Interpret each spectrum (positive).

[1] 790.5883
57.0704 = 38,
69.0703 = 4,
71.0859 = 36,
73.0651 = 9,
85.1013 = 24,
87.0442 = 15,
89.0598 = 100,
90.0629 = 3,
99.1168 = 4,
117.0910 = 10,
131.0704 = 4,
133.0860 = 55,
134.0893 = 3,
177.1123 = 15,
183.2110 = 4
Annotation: Likely formula C39H80O14 ([M+NH4]+, ion C39H84NO14+). Likely class: Organooxygen compounds. Confidence 0.90. Eluted at 4.7 min.
Chance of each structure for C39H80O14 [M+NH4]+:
- CCCCCCCCCCCCCOCCOCCOCCOCCOCCOCCOCCOCCOCCOCCOCCOCCOCCO: 0.26
- CC(C)CCCCCCCCCCOCCOCCOCCOCCOCCOCCOCCOCCOCCOCCOCCOCCOCCO: 0.05
- none of these: 0.69
Peak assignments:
- 57.0704: C4H9+
- 71.0859: C5H11+
- 73.0651: C4H9O+
- 85.1013: C6H13+
- 87.0442: C4H7O2+
- 89.0598: C4H9O2+
- 117.0910: C6H13O2+
- 133.0860: C6H13O3+
- 177.1123: C8H17O4+

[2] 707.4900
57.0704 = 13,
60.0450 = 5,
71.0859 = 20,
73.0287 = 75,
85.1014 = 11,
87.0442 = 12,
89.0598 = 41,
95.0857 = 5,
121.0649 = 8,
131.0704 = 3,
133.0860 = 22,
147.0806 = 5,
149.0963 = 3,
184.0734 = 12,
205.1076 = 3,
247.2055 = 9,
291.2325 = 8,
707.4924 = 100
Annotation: Tentative composition C35H72NaO12+. This ion alone may not settle the call. Confidence 0.71. Eluted at 4.8 min.
Peak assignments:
- 57.0704: C4H9+
- 71.0859: C5H11+
- 73.0287: C3H5O2+
- 85.1014: C6H13+
- 87.0442: C4H7O2+
- 89.0598: C4H9O2+
- 95.0857: C7H11+
- 121.0649: C8H9O+
- 133.0860: C6H13O3+
- 147.0806: C10H11O+
- 184.0734: C9H12O4+•
- 247.2055: C17H27O+
- 291.2325: C19H31O2+
- 707.4924: precursor

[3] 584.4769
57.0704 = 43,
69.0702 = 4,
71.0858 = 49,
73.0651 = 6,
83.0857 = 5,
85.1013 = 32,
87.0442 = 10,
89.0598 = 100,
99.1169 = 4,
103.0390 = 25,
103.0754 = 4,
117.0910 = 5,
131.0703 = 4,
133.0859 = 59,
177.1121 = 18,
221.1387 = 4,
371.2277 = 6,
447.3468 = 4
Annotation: [M+NH4]+ of C30H62O9; a weak lead is CCCCCCCCCCCCCCOCCOCCOCCOCCOCCOCCOCCOCCO or something close to it. Likely class: Organooxygen compounds. Confidence 0.51. Eluted at 4.8 min.
Chance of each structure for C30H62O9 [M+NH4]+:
- CCCCCCCCCCCCCCOCCOCCOCCOCCOCCOCCOCCOCCO: 0.51
- none of these: 0.49
Peak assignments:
- 57.0704: C4H9+
- 69.0702: C5H9+
- 71.0858: C5H11+
- 73.0651: C4H9O+
- 83.0857: C6H11+
- 85.1013: C6H13+
- 87.0442: C4H7O2+
- 89.0598: C4H9O2+
- 99.1169: C7H15+
- 103.0390: C4H7O3+
- 117.0910: C6H13O2+
- 133.0859: C6H13O3+
- 177.1121: C8H17O4+
- 371.2277: C16H35O9+

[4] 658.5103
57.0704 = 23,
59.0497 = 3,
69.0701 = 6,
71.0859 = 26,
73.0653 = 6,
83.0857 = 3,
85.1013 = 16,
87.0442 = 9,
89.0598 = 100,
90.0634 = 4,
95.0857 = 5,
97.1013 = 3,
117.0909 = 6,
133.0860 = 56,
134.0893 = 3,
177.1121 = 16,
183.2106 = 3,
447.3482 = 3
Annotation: [M+NH4]+ of C33H68O11; a weak lead is C13-Alcohol-10-ethoxylate, CCCCCCCCCCCCCOCCOCCOCCOCCOCCOCCOCCOCCOCCOCCO or something close to it. Likely class: Organooxygen compounds. Confidence 0.52. Eluted at 4.9 min.
Chance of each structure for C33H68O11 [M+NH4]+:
- C13-Alcohol-10-ethoxylate, CCCCCCCCCCCCCOCCOCCOCCOCCOCCOCCOCCOCCOCCOCCO: 0.38
- CC(C)CCCCCCCCCCOCCOCCOCCOCCOCCOCCOCCOCCOCCOCCO: 0.04
- none of these: 0.58
Peak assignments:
- 57.0704: C4H9+
- 69.0701: C5H9+
- 71.0859: C5H11+
- 73.0653: C4H9O+
- 85.1013: C6H13+
- 87.0442: C4H7O2+
- 89.0598: C4H9O2+
- 95.0857: C7H11+
- 117.0909: C6H13O2+
- 133.0860: C6H13O3+
- 177.1121: C8H17O4+

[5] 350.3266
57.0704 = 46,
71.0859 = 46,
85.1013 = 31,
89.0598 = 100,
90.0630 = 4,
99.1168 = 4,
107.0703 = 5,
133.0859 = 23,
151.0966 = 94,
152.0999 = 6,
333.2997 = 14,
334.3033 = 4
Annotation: [M+NH4]+ of C19H40O4; a weak lead is 2-[2-(2-tridecoxyethoxy)ethoxy]ethanol, CCCCCCCCCCCCCOCCOCCOCCO or something close to it. Likely class: Organooxygen compounds. Confidence 0.59. Eluted at 4.8 min.
Chance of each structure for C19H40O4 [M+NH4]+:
- 2-[2-(2-tridecoxyethoxy)ethoxy]ethanol, CCCCCCCCCCCCCOCCOCCOCCO: 0.59
- 2-[2-[2-(11-methyldodecoxy)ethoxy]ethoxy]ethanol, CC(C)CCCCCCCCCCOCCOCCOCCO: 0.07
- none of these: 0.34
Peak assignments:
- 57.0704: C4H9+
- 71.0859: C5H11+
- 85.1013: C6H13+
- 99.1168: C7H15+
- 107.0703: C4H11O3+
- 151.0966: C6H15O4+
- 333.2997: C19H41O4+ (loss of NH3)

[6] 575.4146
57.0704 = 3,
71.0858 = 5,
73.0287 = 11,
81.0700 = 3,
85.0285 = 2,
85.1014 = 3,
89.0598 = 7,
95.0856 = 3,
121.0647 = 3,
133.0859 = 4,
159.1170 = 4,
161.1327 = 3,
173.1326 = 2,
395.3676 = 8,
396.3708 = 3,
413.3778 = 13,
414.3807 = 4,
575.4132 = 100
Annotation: [M+Na]+ of C29H60O9; a weak lead is CCCCCCCCCCCCCOCCOCCOCCOCCOCCOCCOCCOCCO or something close to it. Likely class: Organooxygen compounds. This ion alone may not settle the call. Confidence 0.52. Eluted at 4.8 min.
Peak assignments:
- 57.0704: C4H9+
- 71.0858: C5H11+
- 73.0287: C3H5O2+
- 81.0700: C6H9+
- 85.0285: C4H5O2+
- 85.1014: C6H13+
- 89.0598: C4H9O2+
- 95.0856: C7H11+
- 121.0647: C8H9O+
- 133.0859: C6H13O3+
- 159.1170: C12H15+
- 161.1327: C12H17+
- 173.1326: C13H17+
- 575.4132: precursor

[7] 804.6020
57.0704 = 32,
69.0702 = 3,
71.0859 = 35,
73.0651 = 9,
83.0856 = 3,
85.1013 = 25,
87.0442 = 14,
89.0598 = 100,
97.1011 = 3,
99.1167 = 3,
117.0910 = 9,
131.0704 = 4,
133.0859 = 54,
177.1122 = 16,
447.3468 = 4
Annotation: [M+NH4]+ of C40H82O14; a weak lead is CCCCCCCCCCCCCCOCCOCCOCCOCCOCCOCCOCCOCCOCCOCCOCCOCCOCCO or something close to it. Likely class: Organooxygen compounds. Confidence 0.52. Eluted at 4.9 min.
Chance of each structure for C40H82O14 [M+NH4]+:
- CCCCCCCCCCCCCCOCCOCCOCCOCCOCCOCCOCCOCCOCCOCCOCCOCCOCCO: 0.52
- none of these: 0.48
Peak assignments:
- 57.0704: C4H9+
- 71.0859: C5H11+
- 73.0651: C4H9O+
- 85.1013: C6H13+
- 87.0442: C4H7O2+
- 89.0598: C4H9O2+
- 117.0910: C6H13O2+
- 133.0859: C6H13O3+
- 177.1122: C8H17O4+

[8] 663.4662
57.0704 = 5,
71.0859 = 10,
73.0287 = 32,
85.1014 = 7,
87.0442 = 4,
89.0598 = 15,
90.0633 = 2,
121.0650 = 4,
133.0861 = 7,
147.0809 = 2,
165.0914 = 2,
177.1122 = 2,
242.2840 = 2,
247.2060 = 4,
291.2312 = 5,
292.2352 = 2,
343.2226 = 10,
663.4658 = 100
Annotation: Likely formula C33H68O11 ([M+Na]+, ion C33H68NaO11+). Likely class: Organooxygen compounds. This ion alone may not settle the call. Confidence 0.82. Eluted at 4.7 min.
Peak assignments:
- 57.0704: C4H9+
- 71.0859: C5H11+
- 73.0287: C3H5O2+
- 85.1014: C6H13+
- 87.0442: C4H7O2+
- 89.0598: C4H9O2+
- 121.0650: C8H9O+
- 133.0861: C6H13O3+
- 147.0809: C10H11O+
- 165.0914: C10H13O2+
- 177.1122: C8H17O4+
- 247.2060: C17H27O+
- 663.4658: precursor

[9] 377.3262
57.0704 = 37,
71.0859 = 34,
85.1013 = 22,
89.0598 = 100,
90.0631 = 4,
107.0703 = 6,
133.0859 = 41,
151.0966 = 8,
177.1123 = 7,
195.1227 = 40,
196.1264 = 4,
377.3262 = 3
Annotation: Likely formula C21H44O5 ([M+H]+, ion C21H45O5+). Confidence 0.75. Eluted at 4.8 min.
Chance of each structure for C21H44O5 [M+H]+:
- 2-[2-[2-(2-tridecoxyethoxy)ethoxy]ethoxy]ethanol, CCCCCCCCCCCCCOCCOCCOCCOCCO: 0.44
- none of these: 0.56
Peak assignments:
- 57.0704: C4H9+
- 71.0859: C5H11+
- 85.1013: C6H13+
- 107.0703: C4H11O3+
- 151.0966: C6H15O4+
- 195.1227: C8H19O5+
- 377.3262: precursor

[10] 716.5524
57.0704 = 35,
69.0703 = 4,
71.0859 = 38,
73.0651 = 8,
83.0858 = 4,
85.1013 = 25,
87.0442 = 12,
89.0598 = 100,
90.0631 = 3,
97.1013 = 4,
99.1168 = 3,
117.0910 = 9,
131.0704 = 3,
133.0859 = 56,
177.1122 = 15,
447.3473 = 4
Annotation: [M+NH4]+ of C36H74O12; a weak lead is CCCCCCCCCCCCCCOCCOCCOCCOCCOCCOCCOCCOCCOCCOCCOCCO or something close to it. Likely class: Organooxygen compounds. Confidence 0.56. Eluted at 4.9 min.
Chance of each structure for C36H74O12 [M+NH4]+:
- CCCCCCCCCCCCCCOCCOCCOCCOCCOCCOCCOCCOCCOCCOCCOCCO: 0.56
- none of these: 0.44
Peak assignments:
- 57.0704: C4H9+
- 71.0859: C5H11+
- 73.0651: C4H9O+
- 85.1013: C6H13+
- 87.0442: C4H7O2+
- 89.0598: C4H9O2+
- 117.0910: C6H13O2+
- 133.0859: C6H13O3+
- 177.1122: C8H17O4+

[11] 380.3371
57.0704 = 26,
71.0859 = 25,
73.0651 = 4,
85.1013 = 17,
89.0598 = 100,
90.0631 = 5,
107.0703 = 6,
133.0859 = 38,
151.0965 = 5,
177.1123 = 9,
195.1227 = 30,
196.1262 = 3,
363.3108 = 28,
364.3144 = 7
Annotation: [M+NH4]+ of C20H42O5; probably 3,6,9,12-Tetraoxatetracosan-1-ol, CCCCCCCCCCCCOCCOCCOCCOCCO or a near isomer. Likely class: Organooxygen compounds. Confidence 0.76. Eluted at 4.7 min.
Chance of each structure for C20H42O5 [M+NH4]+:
- 3,6,9,12-Tetraoxatetracosan-1-ol, CCCCCCCCCCCCOCCOCCOCCOCCO: 0.76
- 2-[2-[2-[2-(9-methylundecoxy)ethoxy]ethoxy]ethoxy]ethanol, CCC(C)CCCCCCCCOCCOCCOCCOCCO: 0.03
- 2-[2-[2-[2-(10-methylundecoxy)ethoxy]ethoxy]ethoxy]ethanol, CC(C)CCCCCCCCCOCCOCCOCCOCCO: 0.03
- none of these: 0.18
Peak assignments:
- 57.0704: C4H9+
- 71.0859: C5H11+
- 85.1013: C6H13+
- 107.0703: C4H11O3+
- 151.0965: C6H15O4+
- 195.1227: C8H19O5+
- 363.3108: C20H43O5+ (loss of NH3)

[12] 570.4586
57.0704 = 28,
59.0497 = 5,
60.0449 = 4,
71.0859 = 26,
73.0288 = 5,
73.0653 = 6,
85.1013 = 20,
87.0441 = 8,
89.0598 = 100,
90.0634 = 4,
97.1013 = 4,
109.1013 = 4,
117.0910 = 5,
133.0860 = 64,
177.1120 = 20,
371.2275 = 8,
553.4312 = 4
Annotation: [M+NH4]+ of C29H60O9; a weak lead is CCCCCCCCCCCCCOCCOCCOCCOCCOCCOCCOCCOCCO or something close to it. Likely class: Organooxygen compounds. Confidence 0.53. Eluted at 4.9 min.
Chance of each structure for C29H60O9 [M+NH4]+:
- CCCCCCCCCCCCCOCCOCCOCCOCCOCCOCCOCCOCCO: 0.53
- CC(C)CCCCCCCCCCOCCOCCOCCOCCOCCOCCOCCOCCO: 0.05
- CCCCCCCCCCCC(C)OCCOCCOCCOCCOCCOCCOCCOCCO: 0.04
- none of these: 0.38
Peak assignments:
- 57.0704: C4H9+
- 59.0497: C3H7O+
- 71.0859: C5H11+
- 73.0288: C3H5O2+
- 73.0653: C4H9O+
- 85.1013: C6H13+
- 87.0441: C4H7O2+
- 89.0598: C4H9O2+
- 117.0910: C6H13O2+
- 133.0860: C6H13O3+
- 177.1120: C8H17O4+
- 371.2275: C16H35O9+

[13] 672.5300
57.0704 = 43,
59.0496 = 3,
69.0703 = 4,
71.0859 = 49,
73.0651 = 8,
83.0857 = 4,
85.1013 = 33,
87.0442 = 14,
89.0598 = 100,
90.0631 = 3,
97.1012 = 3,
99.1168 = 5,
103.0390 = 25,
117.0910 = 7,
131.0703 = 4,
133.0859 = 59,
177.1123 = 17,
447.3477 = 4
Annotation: [M+NH4]+ of C34H70O11; a weak lead is CCCCCCCCCCCCCCOCCOCCOCCOCCOCCOCCOCCOCCOCCOCCO or something close to it. Likely class: Organooxygen compounds. Confidence 0.59. Eluted at 4.7 min.
Chance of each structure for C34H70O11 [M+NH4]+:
- CCCCCCCCCCCCCCOCCOCCOCCOCCOCCOCCOCCOCCOCCOCCO: 0.59
- none of these: 0.41
Peak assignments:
- 57.0704: C4H9+
- 69.0703: C5H9+
- 71.0859: C5H11+
- 73.0651: C4H9O+
- 83.0857: C6H11+
- 85.1013: C6H13+
- 87.0442: C4H7O2+
- 89.0598: C4H9O2+
- 99.1168: C7H15+
- 103.0390: C4H7O3+
- 117.0910: C6H13O2+
- 131.0703: C6H11O3+
- 133.0859: C6H13O3+
- 177.1123: C8H17O4+

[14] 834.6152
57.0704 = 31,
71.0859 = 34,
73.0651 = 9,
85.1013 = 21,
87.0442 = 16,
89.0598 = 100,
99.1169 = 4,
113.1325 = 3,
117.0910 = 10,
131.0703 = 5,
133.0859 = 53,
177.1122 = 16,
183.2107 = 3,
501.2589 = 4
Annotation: Likely formula C41H84O15 ([M+NH4]+, ion C41H88NO15+). Likely class: Organooxygen compounds. Confidence 0.83. Eluted at 4.7 min.
Chance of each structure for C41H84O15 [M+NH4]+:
- CCCCCCCCCCCCCOCCOCCOCCOCCOCCOCCOCCOCCOCCOCCOCCOCCOCCOCCO: 0.28
- CC(C)CCCCCCCCCCOCCOCCOCCOCCOCCOCCOCCOCCOCCOCCOCCOCCOCCOCCO: 0.06
- none of these: 0.66
Peak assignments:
- 57.0704: C4H9+
- 71.0859: C5H11+
- 73.0651: C4H9O+
- 85.1013: C6H13+
- 87.0442: C4H7O2+
- 89.0598: C4H9O2+
- 117.0910: C6H13O2+
- 131.0703: C6H11O3+
- 133.0859: C6H13O3+
- 177.1122: C8H17O4+

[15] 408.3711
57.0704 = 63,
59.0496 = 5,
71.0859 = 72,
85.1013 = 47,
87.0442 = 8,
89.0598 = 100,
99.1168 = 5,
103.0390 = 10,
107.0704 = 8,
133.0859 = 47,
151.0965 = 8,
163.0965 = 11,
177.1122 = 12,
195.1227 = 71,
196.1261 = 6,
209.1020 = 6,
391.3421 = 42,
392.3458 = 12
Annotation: [M+NH4]+ of C22H46O5; a weak lead is 1-[2-[2-[2-(2-methoxyethoxy)ethoxy]ethoxy]ethoxy]tridecane, CCCCCCCCCCCCCOCCOCCOCCOCCOC or something close to it. Likely class: Organooxygen compounds. A better scan would help confirm this. Confidence 0.59. Eluted at 4.8 min.
Chance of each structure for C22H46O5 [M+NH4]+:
- 1-[2-[2-[2-(2-methoxyethoxy)ethoxy]ethoxy]ethoxy]tridecane, CCCCCCCCCCCCCOCCOCCOCCOCCOC: 0.59
- 2-[2-[2-(2-tetradecoxyethoxy)ethoxy]ethoxy]ethanol, CCCCCCCCCCCCCCOCCOCCOCCOCCO: 0.04
- none of these: 0.37
Peak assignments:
- 57.0704: C4H9+
- 59.0496: C3H7O+
- 71.0859: C5H11+
- 85.1013: C6H13+
- 87.0442: C4H7O2+
- 99.1168: C7H15+
- 103.0390: C4H7O3+
- 107.0704: C4H11O3+
- 151.0965: C6H15O4+
- 163.0965: C7H15O4+
- 195.1227: C8H19O5+
- 391.3421: C22H47O5+ (loss of NH3)

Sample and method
Sample origin: Homo sapiens
MS platform: Q Exactive
Material: feces
Time: day 3
Extract: ethanol-water (9:1)
Method: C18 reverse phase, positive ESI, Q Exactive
